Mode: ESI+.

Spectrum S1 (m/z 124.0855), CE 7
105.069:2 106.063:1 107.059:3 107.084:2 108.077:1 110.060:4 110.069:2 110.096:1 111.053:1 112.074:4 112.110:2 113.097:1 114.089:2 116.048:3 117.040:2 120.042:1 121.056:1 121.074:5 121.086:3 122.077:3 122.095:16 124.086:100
Tentative composition C6H10N3+. The call may need more than this one scan. tR 1341 s.

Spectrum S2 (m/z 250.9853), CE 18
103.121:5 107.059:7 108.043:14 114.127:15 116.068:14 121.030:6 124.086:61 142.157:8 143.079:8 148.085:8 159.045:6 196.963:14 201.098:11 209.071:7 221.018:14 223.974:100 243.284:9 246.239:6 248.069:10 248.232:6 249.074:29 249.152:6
Neutral losses: HCN to 223.974. tR 1343 s.

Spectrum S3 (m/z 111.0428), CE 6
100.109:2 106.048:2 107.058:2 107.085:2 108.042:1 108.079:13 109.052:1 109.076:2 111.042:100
No annotation. tR 1379 s.

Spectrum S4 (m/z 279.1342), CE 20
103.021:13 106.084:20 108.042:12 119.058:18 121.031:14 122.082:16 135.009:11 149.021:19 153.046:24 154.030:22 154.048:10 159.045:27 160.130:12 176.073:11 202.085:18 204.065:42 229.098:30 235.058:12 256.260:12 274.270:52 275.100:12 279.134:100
Low-mass fragments fit 119.058 C7H7N2+. tR 1367 s.

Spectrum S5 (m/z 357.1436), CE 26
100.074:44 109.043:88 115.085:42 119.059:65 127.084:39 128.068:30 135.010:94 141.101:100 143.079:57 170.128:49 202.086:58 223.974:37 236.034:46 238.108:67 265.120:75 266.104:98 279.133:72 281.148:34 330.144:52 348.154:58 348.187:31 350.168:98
Low-mass fragments fit 119.059 C7H7N2+, 115.085 C5H11N2O+. tR 1357 s.

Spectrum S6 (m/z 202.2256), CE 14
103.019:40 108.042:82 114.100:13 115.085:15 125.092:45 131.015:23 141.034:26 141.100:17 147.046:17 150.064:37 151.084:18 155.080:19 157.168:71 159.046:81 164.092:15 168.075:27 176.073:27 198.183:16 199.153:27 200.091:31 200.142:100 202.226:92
Neutral losses: C2H7N to 157.168. Low-mass fragments fit 157.168 C9H21N2+. tR 1375 s.

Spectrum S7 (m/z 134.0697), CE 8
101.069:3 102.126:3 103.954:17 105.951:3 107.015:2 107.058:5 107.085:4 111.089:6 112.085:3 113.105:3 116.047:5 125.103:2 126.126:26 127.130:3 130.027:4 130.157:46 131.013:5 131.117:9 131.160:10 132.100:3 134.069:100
Neutral losses: HCN to 107.058. tR 1371 s.

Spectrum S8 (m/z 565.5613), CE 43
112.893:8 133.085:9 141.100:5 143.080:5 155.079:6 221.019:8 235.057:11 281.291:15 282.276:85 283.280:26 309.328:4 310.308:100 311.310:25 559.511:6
Tentatively N-[2-(hexadecanoylamino)ethyl]octadecanamide, CCCCCCCCCCCCCCCCCC(=O)NCCNC(=O)CCCCCCCCCCCCCCC or a related isomer (C36H72N2O2, [M+H]+). Likely class: Fatty Acyls. Estimated probability 0.64. tR 1375 s.
Peak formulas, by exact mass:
m/z 143.080 C6H11N2O2+
m/z 281.291 C18H37N2+
m/z 282.276 C18H36NO+
m/z 310.308 C20H40NO+
Candidates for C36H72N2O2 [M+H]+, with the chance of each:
N-[2-(hexadecanoylamino)ethyl]octadecanamide, CCCCCCCCCCCCCCCCCC(=O)NCCNC(=O)CCCCCCCCCCCCCCC, p=64%
something else, p=36%

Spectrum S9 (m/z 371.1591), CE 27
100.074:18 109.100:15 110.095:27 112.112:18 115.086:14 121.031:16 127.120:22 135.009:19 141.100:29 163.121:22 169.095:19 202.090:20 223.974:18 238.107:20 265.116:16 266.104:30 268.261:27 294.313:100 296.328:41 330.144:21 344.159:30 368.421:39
Low-mass fragments fit 163.121 C10H15N2+, 115.086 C5H11N2O+, 112.112 C7H14N+, 110.095 C7H12N+, 109.100 C8H13+. tR 1343 s.

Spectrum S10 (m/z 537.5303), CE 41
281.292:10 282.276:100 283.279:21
Tentatively N-[2-(hexadecanoylamino)ethyl]hexadecanamide, CCCCCCCCCCCCCCCC(=O)NCCNC(=O)CCCCCCCCCCCCCCC or a related isomer (C34H68N2O2, [M+H]+). Likely class: Fatty Acyls. A better scan would help confirm this. Estimated probability 0.61. tR 1355 s.
Peak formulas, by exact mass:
m/z 281.292 C18H37N2+
m/z 282.276 C18H36NO+
Candidates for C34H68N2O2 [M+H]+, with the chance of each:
N-[2-(hexadecanoylamino)ethyl]hexadecanamide, CCCCCCCCCCCCCCCC(=O)NCCNC(=O)CCCCCCCCCCCCCCC, p=61%
2-hexyl-N-[2-(2-hexyldecanoylamino)ethyl]decanamide, CCCCCCCCC(CCCCCC)C(=O)NCCNC(=O)C(CCCCCC)CCCCCCCC, p=3%
something else, p=36%

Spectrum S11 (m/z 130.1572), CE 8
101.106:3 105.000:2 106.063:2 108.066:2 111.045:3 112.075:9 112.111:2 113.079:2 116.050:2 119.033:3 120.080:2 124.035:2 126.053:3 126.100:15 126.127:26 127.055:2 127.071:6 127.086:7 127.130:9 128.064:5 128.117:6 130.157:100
No confident match or formula. tR 1341 s.

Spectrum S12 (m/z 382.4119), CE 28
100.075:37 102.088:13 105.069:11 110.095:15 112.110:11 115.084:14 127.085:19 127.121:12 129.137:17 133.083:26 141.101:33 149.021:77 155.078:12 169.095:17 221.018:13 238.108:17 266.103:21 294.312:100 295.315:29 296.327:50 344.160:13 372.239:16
Low-mass fragments fit 129.137 C7H17N2+, 112.110 C7H14N+, 110.095 C7H12N+, 105.069 C8H9+. tR 1348 s.

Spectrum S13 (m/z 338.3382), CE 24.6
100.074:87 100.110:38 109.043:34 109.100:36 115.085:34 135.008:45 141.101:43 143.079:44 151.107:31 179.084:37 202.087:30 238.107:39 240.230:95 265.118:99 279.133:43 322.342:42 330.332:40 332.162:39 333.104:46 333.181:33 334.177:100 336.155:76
The ion is C22H44NO+. A better scan would help confirm this. Some main peaks are unassigned, so the spectrum may be mixed. tR 1363 s.

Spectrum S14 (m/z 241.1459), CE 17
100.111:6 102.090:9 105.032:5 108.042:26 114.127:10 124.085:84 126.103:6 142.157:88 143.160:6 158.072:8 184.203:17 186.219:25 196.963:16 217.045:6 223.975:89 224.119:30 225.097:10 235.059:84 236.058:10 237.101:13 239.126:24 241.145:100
Neutral losses: NH3 to 224.119. Low-mass fragments fit 114.127 C7H16N+, 100.111 C6H14N+. tR 1342 s.

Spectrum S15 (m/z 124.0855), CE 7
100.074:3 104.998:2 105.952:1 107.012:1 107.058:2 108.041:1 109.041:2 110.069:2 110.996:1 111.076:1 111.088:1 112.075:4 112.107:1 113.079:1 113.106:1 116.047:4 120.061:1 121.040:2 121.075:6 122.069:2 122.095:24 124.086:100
No confident match or formula. tR 1370 s.

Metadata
Organism: Homo sapiens
MS platform: Agilent 6550 QTOF
Material: follicular fluid
Method: HILIC positive mode
Sample: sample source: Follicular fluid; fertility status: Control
Title: Dysregulated Follicular Fluid Metabolism in Women with Unexplained Infertility
Repository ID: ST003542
